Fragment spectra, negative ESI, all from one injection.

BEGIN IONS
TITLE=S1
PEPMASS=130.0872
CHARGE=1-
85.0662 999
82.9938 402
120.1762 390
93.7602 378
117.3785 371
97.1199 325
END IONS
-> Composition C6H12NO2-; not identified further. Much of the strong signal is not assigned to this ion. Retention time: 8.2 min. Energy setting: 40.

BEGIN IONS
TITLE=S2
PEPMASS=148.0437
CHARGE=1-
148.0439 999 C5H10NO2S- precursor
100.0413 624 C4H6NO2- (CH4S lost)
120.0666 361
116.0947 280
70.0302 271 C3H4NO- (C2H6OS lost)
END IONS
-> Likely formula C5H11NO2S ([M-H]-, ion C5H10NO2S-). Confidence 0.79. Retention time: 8.2 min. Energy setting: 40.
Structure candidates for C5H11NO2S [M-H]-, most likely first: 0.34 Methionine, CSCCC(N)C(=O)O; 0.66 not listed

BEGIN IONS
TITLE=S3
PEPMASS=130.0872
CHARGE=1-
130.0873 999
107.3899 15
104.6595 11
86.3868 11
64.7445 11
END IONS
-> Ion formula probably C6H12NO2-. A better scan would help confirm this. Retention time: 8.3 min. Energy setting: 40.

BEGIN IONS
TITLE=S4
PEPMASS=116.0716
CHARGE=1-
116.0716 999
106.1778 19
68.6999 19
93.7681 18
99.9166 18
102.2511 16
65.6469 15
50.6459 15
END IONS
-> Composition C5H10NO2-; not identified further. A better scan would help confirm this. Retention time: 8.4 min. Energy setting: 40.

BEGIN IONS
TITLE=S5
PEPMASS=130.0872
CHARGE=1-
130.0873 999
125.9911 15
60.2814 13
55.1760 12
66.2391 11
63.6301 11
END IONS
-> Composition C6H12NO2-; not identified further. A better scan would help confirm this. Retention time: 8.4 min. Energy setting: 40.

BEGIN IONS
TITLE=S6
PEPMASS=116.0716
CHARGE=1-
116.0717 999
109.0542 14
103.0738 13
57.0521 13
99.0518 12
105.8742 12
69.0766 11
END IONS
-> Composition C5H10NO2-; not identified further. Retention time: 8.6 min. Energy setting: 40.

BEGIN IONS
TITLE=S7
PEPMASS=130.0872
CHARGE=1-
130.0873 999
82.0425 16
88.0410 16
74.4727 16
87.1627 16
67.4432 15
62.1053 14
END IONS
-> Composition C6H12NO2-; not identified further. Retention time: 8.6 min. Energy setting: 40.

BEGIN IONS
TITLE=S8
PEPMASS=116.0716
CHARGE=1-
59.0136 999 C2H3O2- (C3H7N lost)
73.0294 497 C3H5O2- (C2H5N lost)
59.6814 329
50.9909 291
52.8816 271
END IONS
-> Composition C5H10NO2-; not identified further. Confidence 0.99. Retention time: 8.7 min. Energy setting: 40.

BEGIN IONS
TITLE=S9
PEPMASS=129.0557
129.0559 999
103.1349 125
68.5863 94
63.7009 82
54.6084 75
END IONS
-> Ion formula probably C6H9O3-. A better scan would help confirm this. Retention time: 8.7 min. Energy setting: 40.

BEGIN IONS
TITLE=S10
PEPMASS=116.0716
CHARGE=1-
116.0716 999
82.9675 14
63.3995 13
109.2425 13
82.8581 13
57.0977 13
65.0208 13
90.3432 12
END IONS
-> Composition C5H10NO2-; not identified further. A better scan would help confirm this. Retention time: 8.8 min. Energy setting: 40.

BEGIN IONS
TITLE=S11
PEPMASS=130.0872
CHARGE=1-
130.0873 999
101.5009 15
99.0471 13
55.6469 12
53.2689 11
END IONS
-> Composition C6H12NO2-; not identified further. A better scan would help confirm this. Retention time: 8.8 min. Energy setting: 40.

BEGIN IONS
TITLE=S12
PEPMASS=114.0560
114.0560 999 C5H8NO2- precursor
68.0507 15 C4H6N- (CH2O2 lost)
77.0410 8
END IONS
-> Composition C5H8NO2-; not identified further. A better scan would help confirm this. Confidence 0.98. Retention time: 8.8 min. Energy setting: 40.

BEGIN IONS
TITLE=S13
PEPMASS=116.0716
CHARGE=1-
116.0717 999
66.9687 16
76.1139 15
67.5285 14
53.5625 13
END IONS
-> Composition C5H10NO2-; not identified further. A better scan would help confirm this. Retention time: 9.0 min. Energy setting: 40.

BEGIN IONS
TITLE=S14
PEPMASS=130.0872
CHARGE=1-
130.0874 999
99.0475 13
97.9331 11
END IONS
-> Composition C6H12NO2-; not identified further. A better scan would help confirm this. Retention time: 9.0 min. Energy setting: 40.

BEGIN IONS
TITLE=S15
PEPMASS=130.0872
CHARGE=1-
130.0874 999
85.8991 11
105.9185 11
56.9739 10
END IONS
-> Composition C6H12NO2-; not identified further. Retention time: 9.2 min. Energy setting: 40.

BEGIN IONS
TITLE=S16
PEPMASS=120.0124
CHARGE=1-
120.0122 999 C3H6NO2S- precursor
70.0299 367 C3H4NO- (H2OS lost)
60.0170 266
87.9777 154
57.9883 148
END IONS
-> Likely formula C3H7NO2S ([M-H]-, ion C3H6NO2S-). Confidence 0.73. Retention time: 9.3 min. Energy setting: 40.
Structure candidates for C3H7NO2S [M-H]-, most likely first: 0.11 Cysteine, NC(CS)C(=O)O; 0.89 not listed

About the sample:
Sample origin: Mus musculus
Mass spectrometer: Thermo Q Exactive Orbitrap
Run details: extract: 80% methanol; strain: Rx-GFP knock-in EB5 embryonic stem cell line; material: embryonic stem cell derived eye organoids; treatment: none (no isotopic labeling); genotype: wild type; chromatography: HILIC; XBridge BEH Amide (100 x 3.0mm, 3.5um)
Project: Natural abundance of isotopic metabolite detection in mouse eye orgnaoids.
